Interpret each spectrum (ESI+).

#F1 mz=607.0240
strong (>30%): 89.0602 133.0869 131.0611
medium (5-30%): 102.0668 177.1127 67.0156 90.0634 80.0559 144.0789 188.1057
No annotation. It comes off at 12.6 min.

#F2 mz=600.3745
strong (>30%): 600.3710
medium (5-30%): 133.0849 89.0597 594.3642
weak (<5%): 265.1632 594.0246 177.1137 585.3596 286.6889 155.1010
Unknown. It comes off at 12.6 min.

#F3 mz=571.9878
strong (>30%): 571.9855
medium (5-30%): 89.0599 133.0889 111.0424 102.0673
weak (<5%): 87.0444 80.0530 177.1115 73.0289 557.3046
Unknown. It comes off at 12.4 min.

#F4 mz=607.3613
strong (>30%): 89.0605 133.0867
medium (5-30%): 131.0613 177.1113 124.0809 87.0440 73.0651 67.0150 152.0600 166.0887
Ion C25H55N2O14+, likely [M+NH4]+ of C25H51NO14; structure open. It comes off at 12.6 min.
Annotated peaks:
177.1113 C8H17O4+
133.0867 C6H13O3+
131.0613 C8H7N2+
89.0605 C4H9O2+
87.0440 C4H7O2+
73.0651 C4H9O+
Chance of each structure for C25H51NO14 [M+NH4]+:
NC(=O)OCCOCCOCCOCCOCCOCCOCCOCCOCCOCCOCCOCCO (in silico), p=16%
none of these, p=84%

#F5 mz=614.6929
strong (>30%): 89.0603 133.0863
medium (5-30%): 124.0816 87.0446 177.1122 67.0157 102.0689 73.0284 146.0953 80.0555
Not annotated. It comes off at 12.7 min.

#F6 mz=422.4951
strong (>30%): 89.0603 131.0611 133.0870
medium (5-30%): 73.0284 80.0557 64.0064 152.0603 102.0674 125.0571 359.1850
Unknown. It comes off at 12.5 min.

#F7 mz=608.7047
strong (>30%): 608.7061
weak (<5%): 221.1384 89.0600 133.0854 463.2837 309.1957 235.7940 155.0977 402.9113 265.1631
Unknown. It comes off at 12.7 min.

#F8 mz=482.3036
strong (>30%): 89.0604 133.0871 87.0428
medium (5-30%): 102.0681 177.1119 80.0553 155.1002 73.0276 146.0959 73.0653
Unknown. It comes off at 12.2 min.

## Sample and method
Organism: Mus musculus
MS platform: 6545 Q-TOF LC/MS
Sample: extract: chloroform-methanol-water (1:3:1); latitude and longitude as deposited: 40.00 N, 83.02 W; treatment: IL-4 engineered extracellular vesicles; health: ARDS (acute respiratory distress syndrome); material: bronchoalveolar lavage fluid
Title: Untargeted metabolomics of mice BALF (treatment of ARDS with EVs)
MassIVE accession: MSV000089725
